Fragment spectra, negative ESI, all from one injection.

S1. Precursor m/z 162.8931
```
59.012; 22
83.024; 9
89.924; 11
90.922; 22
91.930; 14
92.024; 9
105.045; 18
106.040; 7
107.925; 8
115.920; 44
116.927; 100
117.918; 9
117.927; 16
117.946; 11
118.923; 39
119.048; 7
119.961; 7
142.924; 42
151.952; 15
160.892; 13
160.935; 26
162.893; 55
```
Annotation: Reads as inorganic or metal-containing ion. The spectrum may be mixed. Observed at 0.5 min. CE 24.

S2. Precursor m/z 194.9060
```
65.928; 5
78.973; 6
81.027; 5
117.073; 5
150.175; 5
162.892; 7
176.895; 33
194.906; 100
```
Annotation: Reads as inorganic or metal-containing ion. Observed at 0.4 min. CE 24.

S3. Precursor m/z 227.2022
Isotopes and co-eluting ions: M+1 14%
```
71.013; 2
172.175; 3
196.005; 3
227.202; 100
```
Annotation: Ion formula probably C14H27O2-. This scan alone may not settle the call. Observed at 0.4 min. CE 24.

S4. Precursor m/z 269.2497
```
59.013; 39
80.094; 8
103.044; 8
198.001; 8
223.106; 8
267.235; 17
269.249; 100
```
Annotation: Ion formula probably C17H33O2-. The spectrum may be mixed. Observed at 0.4 min. CE 24.

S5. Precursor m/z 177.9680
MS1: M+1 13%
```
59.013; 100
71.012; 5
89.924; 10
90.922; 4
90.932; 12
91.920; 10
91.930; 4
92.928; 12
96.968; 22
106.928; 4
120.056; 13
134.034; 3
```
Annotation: Reads as inorganic or metal-containing ion. Observed at 0.2 min. CE 24.

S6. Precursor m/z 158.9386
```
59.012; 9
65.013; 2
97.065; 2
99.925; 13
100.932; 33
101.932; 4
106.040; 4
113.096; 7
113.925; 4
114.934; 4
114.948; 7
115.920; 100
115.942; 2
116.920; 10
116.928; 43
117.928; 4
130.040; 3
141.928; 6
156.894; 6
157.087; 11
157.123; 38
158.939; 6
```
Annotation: Reads as inorganic or metal-containing ion. The spectrum may be mixed. Observed at 0.2 min. CE 24.

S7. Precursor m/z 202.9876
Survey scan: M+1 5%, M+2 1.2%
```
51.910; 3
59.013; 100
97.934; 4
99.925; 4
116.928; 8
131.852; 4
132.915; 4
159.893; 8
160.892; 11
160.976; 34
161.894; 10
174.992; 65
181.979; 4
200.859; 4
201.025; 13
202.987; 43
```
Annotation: Mass differences fit CO to 174.992, C2H2O to 160.976. Observed at 0.6 min. CE 24.

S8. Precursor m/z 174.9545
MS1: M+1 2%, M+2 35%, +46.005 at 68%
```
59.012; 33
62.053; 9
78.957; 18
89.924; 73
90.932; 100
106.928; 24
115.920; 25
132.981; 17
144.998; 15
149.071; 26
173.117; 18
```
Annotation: Reads as inorganic or metal-containing ion. This scan alone may not settle the call. Observed at 0.4 min. CE 24.

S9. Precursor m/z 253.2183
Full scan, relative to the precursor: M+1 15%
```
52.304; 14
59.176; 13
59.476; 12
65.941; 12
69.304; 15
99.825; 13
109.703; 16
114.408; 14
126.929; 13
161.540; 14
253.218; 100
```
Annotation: Ion formula probably C16H29O2-. This scan alone may not settle the call. Some main peaks are unassigned, so the spectrum may be mixed. Observed at 0.1 min. CE 24.

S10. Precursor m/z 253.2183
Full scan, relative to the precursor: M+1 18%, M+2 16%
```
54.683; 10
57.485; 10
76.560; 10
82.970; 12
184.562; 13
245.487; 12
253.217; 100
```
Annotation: Ion formula probably C16H29O2-. This scan alone may not settle the call. Observed at 0.5 min. CE 24.

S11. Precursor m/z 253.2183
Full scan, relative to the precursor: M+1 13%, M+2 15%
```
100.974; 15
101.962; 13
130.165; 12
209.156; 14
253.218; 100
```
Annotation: Likely formula C16H30O2 ([M-H]-, ion C16H29O2-). Observed at 0.3 min. CE 24.

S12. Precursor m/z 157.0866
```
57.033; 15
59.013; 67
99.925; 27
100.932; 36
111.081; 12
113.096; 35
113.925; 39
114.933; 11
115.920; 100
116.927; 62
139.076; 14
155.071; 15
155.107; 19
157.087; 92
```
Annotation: Mass differences fit CO2 to 113.096. The spectrum may be mixed. Observed at 0.3 min. CE 24.

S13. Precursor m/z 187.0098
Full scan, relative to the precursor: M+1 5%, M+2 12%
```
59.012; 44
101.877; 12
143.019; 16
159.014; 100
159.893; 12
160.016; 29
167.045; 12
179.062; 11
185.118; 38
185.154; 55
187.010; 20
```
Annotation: Mass differences fit CO to 159.014, CO2 to 143.019. Observed at 0.1 min. CE 24.

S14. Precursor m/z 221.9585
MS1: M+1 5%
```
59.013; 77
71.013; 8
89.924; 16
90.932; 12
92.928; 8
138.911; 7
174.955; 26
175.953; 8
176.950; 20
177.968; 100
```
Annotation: Reads as inorganic or metal-containing ion. Observed at 0.2 min. CE 24.

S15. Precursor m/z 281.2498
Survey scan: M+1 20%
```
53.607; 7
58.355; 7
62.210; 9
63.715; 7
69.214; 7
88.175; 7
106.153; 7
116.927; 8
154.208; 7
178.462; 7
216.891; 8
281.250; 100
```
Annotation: Ion formula probably C18H33O2-. This scan alone may not settle the call. Observed at 0.4 min. CE 24.

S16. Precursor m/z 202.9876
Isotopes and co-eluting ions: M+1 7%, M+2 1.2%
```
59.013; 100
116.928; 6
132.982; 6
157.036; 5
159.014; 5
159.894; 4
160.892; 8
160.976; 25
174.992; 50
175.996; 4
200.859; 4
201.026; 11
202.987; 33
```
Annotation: Mass differences fit CO to 174.992, C2H2O to 160.976. Observed at 0.2 min. CE 24.

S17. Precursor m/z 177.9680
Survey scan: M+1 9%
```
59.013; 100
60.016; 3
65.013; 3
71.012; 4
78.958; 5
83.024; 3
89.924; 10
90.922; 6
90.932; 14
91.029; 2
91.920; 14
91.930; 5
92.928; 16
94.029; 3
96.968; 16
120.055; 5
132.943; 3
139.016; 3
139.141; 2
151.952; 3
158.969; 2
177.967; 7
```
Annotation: Reads as inorganic or metal-containing ion. Observed at 0.6 min. CE 24.

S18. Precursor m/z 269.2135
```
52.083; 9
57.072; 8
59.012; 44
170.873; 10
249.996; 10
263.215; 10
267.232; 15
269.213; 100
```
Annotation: Ion formula probably C16H29O3-. This scan alone may not settle the call. The spectrum may be mixed. Observed at 0.3 min. CE 24.

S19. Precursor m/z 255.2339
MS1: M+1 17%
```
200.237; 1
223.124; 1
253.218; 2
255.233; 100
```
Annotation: Likely formula C16H32O2 ([M-H]-, ion C16H31O2-). Observed at 0.3 min. CE 24.

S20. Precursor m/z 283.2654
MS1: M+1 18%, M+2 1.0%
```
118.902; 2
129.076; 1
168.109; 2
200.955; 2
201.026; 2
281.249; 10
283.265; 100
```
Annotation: Ion formula C18H35O2-; adduct and structure open. Observed at 0.2 min. CE 24.

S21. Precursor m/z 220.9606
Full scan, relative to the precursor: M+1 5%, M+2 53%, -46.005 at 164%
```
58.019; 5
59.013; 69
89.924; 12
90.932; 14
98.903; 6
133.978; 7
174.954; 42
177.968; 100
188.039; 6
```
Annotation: Reads as inorganic or metal-containing ion. Observed at 0.4 min. CE 24.

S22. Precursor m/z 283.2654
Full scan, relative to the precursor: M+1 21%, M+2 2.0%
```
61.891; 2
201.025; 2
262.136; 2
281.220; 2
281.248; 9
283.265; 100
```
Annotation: Likely formula C18H36O2 ([M-H]-, ion C18H35O2-). Observed at 0.5 min. CE 24.

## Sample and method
Source: Homo sapiens
MS platform: Thermo Q Exactive Orbitrap
Study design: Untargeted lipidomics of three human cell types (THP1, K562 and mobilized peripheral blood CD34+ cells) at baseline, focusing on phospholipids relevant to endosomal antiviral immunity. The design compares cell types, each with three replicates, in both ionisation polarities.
Genotype: IFITM3 overexpression
Strain: THP1
Material: cultured cells
Sample metadata: chromatography: Reversed phase; ACQUITY UPLC HSS T3 (150 x 2.1mm,1.8um); group: THP1 Oe-IFITM3
Title: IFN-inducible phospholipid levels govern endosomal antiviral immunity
